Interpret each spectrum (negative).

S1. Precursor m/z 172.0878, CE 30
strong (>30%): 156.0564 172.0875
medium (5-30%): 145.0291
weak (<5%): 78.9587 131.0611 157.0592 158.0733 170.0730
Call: Best ion formula, uncertain: C10H10N3-. Confidence 0.60.
Candidates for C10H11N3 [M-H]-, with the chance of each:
2,4,6-Trimethyl-1,4-dihydropyridine-3,5-dicarbonitrile, CC1=C(C#N)C(C)C(C#N)=C(C)N1 (12%)
something else (88%)
Annotated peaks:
172.0875: C10H10N3- precursor
156.0564: C9H6N3-
131.0611: C8H7N2-

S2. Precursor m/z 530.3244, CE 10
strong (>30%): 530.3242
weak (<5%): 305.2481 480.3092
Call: Ion C27H49NO7P-, likely [M-H]- of C27H50NO7P; structure open. A better scan would help confirm this. Confidence 0.89.
Candidates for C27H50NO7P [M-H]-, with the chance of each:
CCCCCCCCC=CCC=CCC=CCCCC(=O)OCC(O)COP(=O)(O)OCCN(C)C (in silico) (9%)
something else (91%)
Annotated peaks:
530.3242: C27H49NO7P- precursor
480.3092: C23H47NO7P-
305.2481: C20H33O2-

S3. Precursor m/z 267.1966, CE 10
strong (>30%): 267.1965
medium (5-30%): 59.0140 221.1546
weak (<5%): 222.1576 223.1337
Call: Ion C16H27O3-, likely [M-H]- of C16H28O3; structure open. Confidence 0.72.
Annotated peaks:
267.1965: C16H27O3- precursor
223.1337: C13H19O3-
221.1546: C14H21O2-
59.0140: C2H3O2-

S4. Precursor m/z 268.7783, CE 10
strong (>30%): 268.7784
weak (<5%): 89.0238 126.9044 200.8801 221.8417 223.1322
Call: Likely inorganic or metal-containing ion. Confidence 0.65.

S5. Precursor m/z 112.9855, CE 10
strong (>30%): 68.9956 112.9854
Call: Likely Trifluoroacetic acid, O=C(O)C(F)(F)F (C2HF3O2, [M-H]-). Class: Carboxylic acids and derivatives. Confidence 0.82.
Candidates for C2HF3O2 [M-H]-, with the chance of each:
Trifluoroacetic acid, O=C(O)C(F)(F)F (82%)
something else (18%)
Annotated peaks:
112.9854: C2F3O2- precursor
68.9956: CF3-

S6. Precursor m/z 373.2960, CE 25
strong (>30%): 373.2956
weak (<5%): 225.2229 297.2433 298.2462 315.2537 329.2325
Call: Ion C21H41O5-, likely [M-H]- of C21H42O5; structure open. Confidence 0.73.
Annotated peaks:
373.2956: C21H41O5- precursor
329.2325: C18H33O5-
315.2537: C18H35O4-
297.2433: C18H33O3-
225.2229: C15H29O-

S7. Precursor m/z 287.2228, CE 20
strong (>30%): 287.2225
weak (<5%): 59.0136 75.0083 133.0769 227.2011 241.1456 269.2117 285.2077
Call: The ion is C16H31O4-. Confidence 0.98.
Annotated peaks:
287.2225: C16H31O4- precursor
269.2117: C16H29O3-
227.2011: C14H27O2-
75.0083: C2H3O3-
59.0136: C2H3O2-

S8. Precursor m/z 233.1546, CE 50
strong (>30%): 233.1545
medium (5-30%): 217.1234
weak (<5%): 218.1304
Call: Ion C15H21O2-, likely [M-H]- of C15H22O2; structure open. Confidence 0.85.
Candidates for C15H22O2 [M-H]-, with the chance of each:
3,5-Ditert-butyl-4-hydroxybenzaldehyde, CC(C)(C)c1cc(C=O)cc(C(C)(C)C)c1O (15%)
3,5-Di-tert-butylsalicylaldehyde, CC(C)(C)c1cc(C=O)c(O)c(C(C)(C)C)c1 (11%)
2,5-ditert-butyl-3-hydroxybenzaldehyde, CC(C)(C)c1cc(O)c(C(C)(C)C)c(C=O)c1 (5%)
something else (69%)
Annotated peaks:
233.1545: C15H21O2- precursor
218.1304: C14H18O2-•
217.1234: C14H17O2-

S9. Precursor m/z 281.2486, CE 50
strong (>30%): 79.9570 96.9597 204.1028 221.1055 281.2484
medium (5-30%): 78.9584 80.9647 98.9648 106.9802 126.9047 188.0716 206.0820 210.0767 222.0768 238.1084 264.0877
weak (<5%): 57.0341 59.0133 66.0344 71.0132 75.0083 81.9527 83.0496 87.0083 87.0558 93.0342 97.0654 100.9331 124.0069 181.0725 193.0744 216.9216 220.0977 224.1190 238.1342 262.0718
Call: Best ion formula, uncertain: C18H33O2-. Much of the strong signal is not assigned to this ion.

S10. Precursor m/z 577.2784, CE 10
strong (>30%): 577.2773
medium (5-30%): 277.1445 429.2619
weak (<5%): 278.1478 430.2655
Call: Best ion formula, uncertain: C32H42NaO8-. Another ion of the same compound would help confirm this. Confidence 0.76.
Annotated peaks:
577.2773: C32H42NaO8- precursor
429.2619: C24H38NaO5-
277.1445: C16H21O4-

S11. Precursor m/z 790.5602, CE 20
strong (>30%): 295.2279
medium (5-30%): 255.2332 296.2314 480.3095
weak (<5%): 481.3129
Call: Likely the lipid PC 34:1;O2 (C42H82NO10P, [M-H]-). Confidence 0.86.
Annotated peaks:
480.3095: C23H47NO7P-
295.2279: C18H31O3-
255.2332: C16H31O2-

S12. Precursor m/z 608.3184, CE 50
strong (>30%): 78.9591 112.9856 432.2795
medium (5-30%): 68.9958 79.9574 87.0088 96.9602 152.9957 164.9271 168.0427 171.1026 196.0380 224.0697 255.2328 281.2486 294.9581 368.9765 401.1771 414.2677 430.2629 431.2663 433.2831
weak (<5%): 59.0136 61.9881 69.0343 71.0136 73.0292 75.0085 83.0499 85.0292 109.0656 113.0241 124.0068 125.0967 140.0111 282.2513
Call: Small ions: 171.1026 C9H15O3-, 87.0088 C3H3O3-. Formula: undetermined. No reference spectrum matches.

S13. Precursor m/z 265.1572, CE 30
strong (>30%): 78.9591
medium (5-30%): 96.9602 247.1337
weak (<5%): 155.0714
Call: Tentatively Dodecyl dihydrogen phosphate, CCCCCCCCCCCCOP(=O)(O)O or a related isomer (C12H27O4P, [M-H]-). Confidence 0.54.
Candidates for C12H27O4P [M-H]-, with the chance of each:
Dodecyl dihydrogen phosphate, CCCCCCCCCCCCOP(=O)(O)O (54%)
Tributyl phosphate, CCCCOP(=O)(OCCCC)OCCCC (7%)
something else (39%)
Annotated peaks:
78.9591: O3P-

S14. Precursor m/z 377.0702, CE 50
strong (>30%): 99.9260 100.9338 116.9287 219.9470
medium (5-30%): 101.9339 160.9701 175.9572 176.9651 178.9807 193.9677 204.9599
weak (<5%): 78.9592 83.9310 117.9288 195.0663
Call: Likely inorganic or metal-containing ion. Confidence 0.80.

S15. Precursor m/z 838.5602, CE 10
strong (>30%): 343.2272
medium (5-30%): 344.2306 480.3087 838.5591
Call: Likely the lipid PC 36:5 (C44H78NO8P, [M+CH3COO]-). Confidence 0.75.
Annotated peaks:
838.5591: C46H81NO10P- precursor
480.3087: C23H47NO7P-
343.2272: C22H31O3-

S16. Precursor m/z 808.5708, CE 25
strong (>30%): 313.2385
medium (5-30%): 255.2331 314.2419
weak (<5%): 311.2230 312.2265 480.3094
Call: Best ion formula, uncertain: C42H83NO11P-. Another ion of the same compound would help confirm this. Confidence 0.54.
Annotated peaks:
480.3094: C23H47NO7P-
313.2385: C18H33O4-
255.2331: C16H31O2-

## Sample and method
Organism listed for the study: Homo sapiens
Study: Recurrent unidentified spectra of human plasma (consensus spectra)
